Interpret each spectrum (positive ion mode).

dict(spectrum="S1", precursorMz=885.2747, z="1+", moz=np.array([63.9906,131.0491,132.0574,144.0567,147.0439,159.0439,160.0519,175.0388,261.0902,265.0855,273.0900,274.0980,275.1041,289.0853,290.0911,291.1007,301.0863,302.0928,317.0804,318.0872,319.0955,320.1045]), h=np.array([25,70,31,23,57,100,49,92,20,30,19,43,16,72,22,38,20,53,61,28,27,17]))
No annotation. Elutes at 5.4 min.

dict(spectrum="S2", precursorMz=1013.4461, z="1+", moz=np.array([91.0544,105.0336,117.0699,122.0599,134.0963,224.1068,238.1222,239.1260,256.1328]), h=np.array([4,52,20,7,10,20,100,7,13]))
Low-mass fragments fit 134.0963 C9H12N+, 122.0599 C7H8NO+, 117.0699 C9H9+. Elutes at 5.4 min.

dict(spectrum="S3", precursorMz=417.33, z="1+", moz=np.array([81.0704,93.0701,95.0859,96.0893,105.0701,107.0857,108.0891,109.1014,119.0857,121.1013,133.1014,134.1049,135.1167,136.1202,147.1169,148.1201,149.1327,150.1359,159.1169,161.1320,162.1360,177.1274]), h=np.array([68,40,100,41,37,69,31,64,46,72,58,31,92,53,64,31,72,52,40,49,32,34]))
Low-mass fragments fit 159.1169 C12H15+, 149.1327 C11H17+, 119.0857 C9H11+, 109.1014 C8H13+, 107.0857 C8H11+, 105.0701 C8H9+, 95.0859 C7H11+, 93.0701 C7H9+, 81.0704 C6H9+. Elutes at 5.2 min.

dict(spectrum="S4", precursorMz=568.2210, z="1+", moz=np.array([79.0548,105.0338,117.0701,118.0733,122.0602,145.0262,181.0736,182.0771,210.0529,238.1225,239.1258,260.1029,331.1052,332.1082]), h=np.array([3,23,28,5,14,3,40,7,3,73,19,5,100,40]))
Low-mass fragments fit 122.0602 C7H8NO+, 117.0701 C9H9+. Elutes at 5.2 min.

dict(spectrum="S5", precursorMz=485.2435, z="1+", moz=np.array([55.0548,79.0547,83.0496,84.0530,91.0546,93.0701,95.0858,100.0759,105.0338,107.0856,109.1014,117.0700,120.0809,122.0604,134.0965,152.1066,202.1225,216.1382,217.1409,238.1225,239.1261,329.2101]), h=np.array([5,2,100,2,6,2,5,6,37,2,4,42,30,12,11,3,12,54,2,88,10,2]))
Low-mass fragments fit 134.0965 C9H12N+, 122.0604 C7H8NO+, 120.0809 C8H10N+, 117.0700 C9H9+, 100.0759 C5H10NO+, 91.0546 C7H7+, 83.0496 C5H7O+. Possible markers: 120.0809 (phenylalanine immonium). Elutes at 5.3 min.

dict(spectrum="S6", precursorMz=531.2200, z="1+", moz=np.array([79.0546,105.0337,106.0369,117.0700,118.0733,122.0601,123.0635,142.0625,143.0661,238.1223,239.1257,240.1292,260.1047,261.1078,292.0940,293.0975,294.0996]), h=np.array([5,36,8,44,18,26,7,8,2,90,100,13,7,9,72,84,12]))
Low-mass fragments fit 122.0601 C7H8NO+, 117.0700 C9H9+, 79.0546 C6H7+. Elutes at 5.4 min.

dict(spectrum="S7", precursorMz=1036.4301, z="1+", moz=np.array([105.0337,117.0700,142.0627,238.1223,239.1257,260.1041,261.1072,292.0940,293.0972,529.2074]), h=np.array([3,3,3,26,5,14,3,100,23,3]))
Ion formula probably C64H60N4NaO8+. The selected precursor is its M+1 isotope peak. (p = 0.89). Elutes at 5.4 min.

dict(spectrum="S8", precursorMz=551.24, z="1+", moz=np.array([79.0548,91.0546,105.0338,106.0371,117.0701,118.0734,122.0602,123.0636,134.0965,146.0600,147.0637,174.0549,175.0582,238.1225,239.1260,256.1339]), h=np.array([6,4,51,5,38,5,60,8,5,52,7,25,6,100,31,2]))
Low-mass fragments fit 134.0965 C9H12N+, 122.0602 C7H8NO+, 117.0701 C9H9+, 79.0548 C6H7+. Elutes at 5.1 min.

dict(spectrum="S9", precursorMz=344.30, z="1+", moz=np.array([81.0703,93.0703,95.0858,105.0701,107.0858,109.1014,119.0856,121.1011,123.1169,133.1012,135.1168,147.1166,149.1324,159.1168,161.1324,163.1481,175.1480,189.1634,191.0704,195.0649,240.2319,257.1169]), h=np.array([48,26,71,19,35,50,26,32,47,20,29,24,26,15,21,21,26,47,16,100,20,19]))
Low-mass fragments fit 123.1169 C9H15+, 119.0856 C9H11+, 109.1014 C8H13+, 107.0858 C8H11+, 105.0701 C8H9+, 95.0858 C7H11+, 93.0703 C7H9+, 81.0703 C6H9+. Elutes at 4.9 min.

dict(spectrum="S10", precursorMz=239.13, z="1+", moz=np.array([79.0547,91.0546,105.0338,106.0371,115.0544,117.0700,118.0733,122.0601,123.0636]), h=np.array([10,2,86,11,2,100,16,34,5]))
Low-mass fragments fit 117.0700 C9H9+, 79.0547 C6H7+. Elutes at 5.4 min.

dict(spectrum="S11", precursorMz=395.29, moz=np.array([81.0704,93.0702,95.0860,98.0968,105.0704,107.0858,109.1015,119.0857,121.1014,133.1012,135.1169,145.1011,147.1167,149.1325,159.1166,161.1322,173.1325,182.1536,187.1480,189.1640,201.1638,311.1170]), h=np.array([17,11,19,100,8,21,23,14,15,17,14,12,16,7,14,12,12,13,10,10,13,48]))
Low-mass fragments fit 173.1325 C13H17+, 161.1322 C12H17+, 159.1166 C12H15+, 149.1325 C11H17+, 145.1011 C11H13+, 119.0857 C9H11+, 109.1015 C8H13+, 107.0858 C8H11+, 105.0704 C8H9+, 98.0968 C6H12N+, 95.0860 C7H11+, 93.0702 C7H9+, 81.0704 C6H9+. Elutes at 5.0 min.

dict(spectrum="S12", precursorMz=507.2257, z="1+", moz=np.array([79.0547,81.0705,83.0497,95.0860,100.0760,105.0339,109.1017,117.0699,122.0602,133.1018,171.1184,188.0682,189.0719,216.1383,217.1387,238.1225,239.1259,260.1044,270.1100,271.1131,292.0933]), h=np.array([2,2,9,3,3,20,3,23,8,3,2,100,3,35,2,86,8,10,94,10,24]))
Low-mass fragments fit 122.0602 C7H8NO+, 117.0699 C9H9+, 83.0497 C5H7O+. Elutes at 5.3 min.

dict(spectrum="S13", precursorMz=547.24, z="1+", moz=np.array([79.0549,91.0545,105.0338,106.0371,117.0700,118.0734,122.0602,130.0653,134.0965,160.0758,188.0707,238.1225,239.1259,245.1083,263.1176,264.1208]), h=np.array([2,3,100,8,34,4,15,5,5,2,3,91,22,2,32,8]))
Ion formula probably C34H32N3O4+. The selected precursor is its M+1 isotope peak. (p = 0.84). Elutes at 5.2 min.

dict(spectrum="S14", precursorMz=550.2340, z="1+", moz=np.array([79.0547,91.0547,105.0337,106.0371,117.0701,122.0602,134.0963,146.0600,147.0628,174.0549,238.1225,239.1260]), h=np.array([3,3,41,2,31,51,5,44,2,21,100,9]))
Low-mass fragments fit 134.0963 C9H12N+, 122.0602 C7H8NO+, 117.0701 C9H9+. Elutes at 5.2 min.

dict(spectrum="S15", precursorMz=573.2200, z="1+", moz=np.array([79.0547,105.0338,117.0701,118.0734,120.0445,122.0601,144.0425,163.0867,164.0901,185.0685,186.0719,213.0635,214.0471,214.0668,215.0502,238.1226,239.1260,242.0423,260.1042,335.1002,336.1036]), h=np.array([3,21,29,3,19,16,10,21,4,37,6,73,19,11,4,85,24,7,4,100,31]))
Low-mass fragments fit 122.0601 C7H8NO+, 117.0701 C9H9+. Elutes at 5.1 min.

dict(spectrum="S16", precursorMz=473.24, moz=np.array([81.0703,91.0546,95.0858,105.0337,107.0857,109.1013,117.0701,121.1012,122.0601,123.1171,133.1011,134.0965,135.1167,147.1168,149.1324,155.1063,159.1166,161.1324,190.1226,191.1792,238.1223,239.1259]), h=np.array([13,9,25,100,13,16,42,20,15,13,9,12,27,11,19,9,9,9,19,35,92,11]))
Low-mass fragments fit 161.1324 C12H17+, 159.1166 C12H15+, 149.1324 C11H17+, 134.0965 C9H12N+, 123.1171 C9H15+, 122.0601 C7H8NO+, 117.0701 C9H9+, 109.1013 C8H13+, 107.0857 C8H11+, 95.0858 C7H11+, 91.0546 C7H7+, 81.0703 C6H9+. Elutes at 5.4 min.

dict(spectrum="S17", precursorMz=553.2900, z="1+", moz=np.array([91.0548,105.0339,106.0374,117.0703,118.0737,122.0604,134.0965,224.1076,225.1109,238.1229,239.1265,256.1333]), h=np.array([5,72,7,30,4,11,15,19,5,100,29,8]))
Likely formula C34H34N2O4 ([M+NH4]+, ion C34H38N3O4+). The selected precursor is its M+1 isotope peak. (p = 0.71). Elutes at 5.4 min.

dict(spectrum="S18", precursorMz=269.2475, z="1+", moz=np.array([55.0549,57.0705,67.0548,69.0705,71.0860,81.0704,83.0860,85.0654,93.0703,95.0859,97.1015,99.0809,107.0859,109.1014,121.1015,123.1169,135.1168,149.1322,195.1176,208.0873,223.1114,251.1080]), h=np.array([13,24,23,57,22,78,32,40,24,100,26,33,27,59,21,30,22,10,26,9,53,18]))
Low-mass fragments fit 123.1169 C9H15+, 109.1014 C8H13+, 99.0809 C6H11O+, 97.1015 C7H13+, 95.0859 C7H11+, 85.0654 C5H9O+, 83.0860 C6H11+, 81.0704 C6H9+, 71.0860 C5H11+, 69.0705 C5H9+, 67.0548 C5H7+, 57.0705 C4H9+, 55.0549 C4H7+. Elutes at 5.2 min.

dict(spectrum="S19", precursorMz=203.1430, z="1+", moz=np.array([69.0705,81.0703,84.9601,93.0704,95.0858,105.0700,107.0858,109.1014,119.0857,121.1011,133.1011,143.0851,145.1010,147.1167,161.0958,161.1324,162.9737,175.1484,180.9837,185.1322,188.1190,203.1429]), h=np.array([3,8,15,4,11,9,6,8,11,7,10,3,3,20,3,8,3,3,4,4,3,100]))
Low-mass fragments fit 161.1324 C12H17+, 145.1010 C11H13+, 143.0851 C11H11+, 119.0857 C9H11+, 109.1014 C8H13+, 107.0858 C8H11+, 105.0700 C8H9+, 95.0858 C7H11+, 93.0704 C7H9+, 81.0703 C6H9+, 69.0705 C5H9+. Elutes at 5.5 min.

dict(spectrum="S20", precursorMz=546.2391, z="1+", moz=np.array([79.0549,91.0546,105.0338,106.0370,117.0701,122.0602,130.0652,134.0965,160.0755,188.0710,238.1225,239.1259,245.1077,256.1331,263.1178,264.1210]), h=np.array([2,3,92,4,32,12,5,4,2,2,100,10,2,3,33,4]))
Low-mass fragments fit 122.0602 C7H8NO+, 117.0701 C9H9+. Elutes at 5.2 min.

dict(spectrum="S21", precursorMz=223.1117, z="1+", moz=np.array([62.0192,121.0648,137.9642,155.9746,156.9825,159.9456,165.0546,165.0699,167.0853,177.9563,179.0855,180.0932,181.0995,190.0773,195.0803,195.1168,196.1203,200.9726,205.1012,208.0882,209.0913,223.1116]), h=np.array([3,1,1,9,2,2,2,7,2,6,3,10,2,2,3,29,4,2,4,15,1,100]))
Not annotated. Elutes at 5.3 min.

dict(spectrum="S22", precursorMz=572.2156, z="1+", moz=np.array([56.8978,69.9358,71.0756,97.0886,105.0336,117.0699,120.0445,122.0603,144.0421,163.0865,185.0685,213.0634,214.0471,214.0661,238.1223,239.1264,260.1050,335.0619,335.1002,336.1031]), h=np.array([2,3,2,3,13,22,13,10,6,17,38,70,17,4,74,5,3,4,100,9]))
Low-mass fragments fit 122.0603 C7H8NO+, 117.0699 C9H9+. Elutes at 5.2 min.

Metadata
Organism or sample type: Euphorbiaceae
Instrument: Q-Exactive Plus
Preparation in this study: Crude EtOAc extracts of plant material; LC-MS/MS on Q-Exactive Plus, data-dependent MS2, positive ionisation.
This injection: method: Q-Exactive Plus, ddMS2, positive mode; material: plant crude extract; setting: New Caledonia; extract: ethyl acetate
Data set: New Caledonian Euphorbiaceae part2
